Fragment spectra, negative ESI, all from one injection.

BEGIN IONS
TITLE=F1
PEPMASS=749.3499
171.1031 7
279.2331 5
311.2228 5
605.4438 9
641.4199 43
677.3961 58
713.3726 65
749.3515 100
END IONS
Neutral losses: HCl to 713.3726. Small ions: 171.1031 C9H15O3-.

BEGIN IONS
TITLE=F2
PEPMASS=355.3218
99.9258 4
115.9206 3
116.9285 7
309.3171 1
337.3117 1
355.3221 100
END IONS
Best ion formula, uncertain: C22H43O3-.

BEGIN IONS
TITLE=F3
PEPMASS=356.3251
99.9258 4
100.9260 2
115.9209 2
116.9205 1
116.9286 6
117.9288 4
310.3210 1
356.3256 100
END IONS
Best ion formula, uncertain: C22H43O3-. What was isolated is the M+1 isotope of that ion.

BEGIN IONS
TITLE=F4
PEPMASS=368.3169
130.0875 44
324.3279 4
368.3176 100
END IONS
[M-H]- of C22H43NO3; a weak lead is Leu-C16:0, CCCCCCCCCCCCCCCC(=O)NC(CC(C)C)C(=O)O or something close to it.
Fragment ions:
- 368.3176 = C22H42NO3- precursor
- 324.3279 = C21H42NO- (loss of CO2)
- 130.0875 = C6H12NO2-
Candidates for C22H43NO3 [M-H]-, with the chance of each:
- Leu-C16:0, CCCCCCCCCCCCCCCC(=O)NC(CC(C)C)C(=O)O (51%)
- N-Palmitoyl isoleucine, CCCCCCCCCCCCCCCC(=O)NC(C(=O)O)C(C)CC (14%)
- 6-(hexadecanoylamino)hexanoic acid, CCCCCCCCCCCCCCCC(=O)NCCCCCC(=O)O (9%)
- 2-(hexadecanoylamino)hexanoic acid, CCCCCCCCCCCCCCCC(=O)NC(CCCC)C(=O)O (4%)
- other (22%)

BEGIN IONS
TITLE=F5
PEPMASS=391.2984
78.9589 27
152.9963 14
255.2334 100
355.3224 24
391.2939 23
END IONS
Likely formula C22H44O3 ([M+Cl]-, ion C22H44ClO3-). Class: Fatty Acyls. Another ion of the same compound would help confirm this.
Fragment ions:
- 355.3224 = C22H43O3- (loss of HCl)
- 255.2334 = C16H31O2- (loss of C6H13ClO)
- 78.9589 = CClO2-

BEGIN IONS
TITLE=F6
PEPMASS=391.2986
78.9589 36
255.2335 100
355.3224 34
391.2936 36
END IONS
Likely formula C22H44O3 ([M+Cl]-, ion C22H44ClO3-). Another ion of the same compound would help confirm this.
Fragment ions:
- 355.3224 = C22H43O3- (loss of HCl)
- 255.2335 = C16H31O2- (loss of C6H13ClO)
- 78.9589 = CClO2-

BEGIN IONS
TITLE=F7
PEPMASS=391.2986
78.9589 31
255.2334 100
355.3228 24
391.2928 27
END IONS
Likely formula C22H44O3 ([M+Cl]-, ion C22H44ClO3-). Another ion of the same compound would help confirm this.
Fragment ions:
- 355.3228 = C22H43O3- (loss of HCl)
- 255.2334 = C16H31O2- (loss of C6H13ClO)
- 78.9589 = CClO2-

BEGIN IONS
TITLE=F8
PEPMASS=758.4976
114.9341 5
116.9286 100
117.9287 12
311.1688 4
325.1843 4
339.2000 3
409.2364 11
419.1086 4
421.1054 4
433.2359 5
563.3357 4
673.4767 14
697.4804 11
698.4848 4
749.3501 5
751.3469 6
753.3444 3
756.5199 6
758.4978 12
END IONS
Best ion formula, uncertain: C40H73NO10P-. Much of the strong signal is not assigned to this ion.

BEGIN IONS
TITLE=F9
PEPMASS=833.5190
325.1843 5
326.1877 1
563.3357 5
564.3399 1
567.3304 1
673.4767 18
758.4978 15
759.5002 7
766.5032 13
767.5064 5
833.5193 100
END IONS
Ion formula C43H78O13P-; adduct and structure open. This scan alone may not settle the call.

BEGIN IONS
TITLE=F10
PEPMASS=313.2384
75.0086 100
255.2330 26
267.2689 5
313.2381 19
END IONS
Likely formula C18H34O4 ([M-H]-, ion C18H33O4-).
Fragment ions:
- 313.2381 = C18H33O4- precursor
- 255.2330 = C16H31O2- (loss of C2H2O2)
- 75.0086 = C2H3O3-
Candidates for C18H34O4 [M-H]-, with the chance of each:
- 2-hexadecanoyloxyacetic acid, CCCCCCCCCCCCCCCC(=O)OCC(=O)O (26%)
- other (74%)

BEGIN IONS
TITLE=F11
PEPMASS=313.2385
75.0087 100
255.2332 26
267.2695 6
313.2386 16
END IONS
Likely formula C18H34O4 ([M-H]-, ion C18H33O4-).
Fragment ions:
- 313.2386 = C18H33O4- precursor
- 255.2332 = C16H31O2- (loss of C2H2O2)
- 75.0087 = C2H3O3-
Candidates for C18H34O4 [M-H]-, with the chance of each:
- 2-hexadecanoyloxyacetic acid, CCCCCCCCCCCCCCCC(=O)OCC(=O)O (26%)
- other (74%)

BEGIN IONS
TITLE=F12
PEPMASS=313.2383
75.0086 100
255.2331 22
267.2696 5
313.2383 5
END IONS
Likely formula C18H34O4 ([M-H]-, ion C18H33O4-).
Fragment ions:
- 313.2383 = C18H33O4- precursor
- 255.2331 = C16H31O2- (loss of C2H2O2)
- 75.0086 = C2H3O3-

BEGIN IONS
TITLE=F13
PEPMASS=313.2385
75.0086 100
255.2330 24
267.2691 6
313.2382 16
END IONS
Likely formula C18H34O4 ([M-H]-, ion C18H33O4-).
Fragment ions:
- 313.2382 = C18H33O4- precursor
- 255.2330 = C16H31O2- (loss of C2H2O2)
- 75.0086 = C2H3O3-

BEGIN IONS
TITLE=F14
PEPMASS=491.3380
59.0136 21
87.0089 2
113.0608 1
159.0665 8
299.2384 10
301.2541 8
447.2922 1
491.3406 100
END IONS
Ion formula C29H47O6-; adduct and structure open. This scan alone may not settle the call.
Fragment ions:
- 491.3406 = C29H47O6- precursor
- 301.2541 = C21H33O- (loss of C8H14O5)
- 299.2384 = C21H31O- (loss of C8H16O5)
- 159.0665 = C7H11O4-
- 113.0608 = C6H9O2-
- 87.0089 = C3H3O3-
- 59.0136 = C2H3O2-

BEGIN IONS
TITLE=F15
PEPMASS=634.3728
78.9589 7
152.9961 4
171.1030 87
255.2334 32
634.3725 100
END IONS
Likely formula C31H58NO10P ([M-H]-, ion C31H57NO10P-). Class: Glycerophospholipids.
Fragment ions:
- 634.3725 = C31H57NO10P- precursor
- 255.2334 = C16H31O2-
- 171.1030 = C9H15O3-
- 152.9961 = C3H6O5P-
- 78.9589 = O3P-
Candidates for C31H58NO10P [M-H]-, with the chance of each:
- CCCCCCCCCCCCCCCC(=O)OCC(COP(=O)(O)OCCNC=O)OC(=O)CCCCCCCC=O (in silico) (10%)
- other (90%)
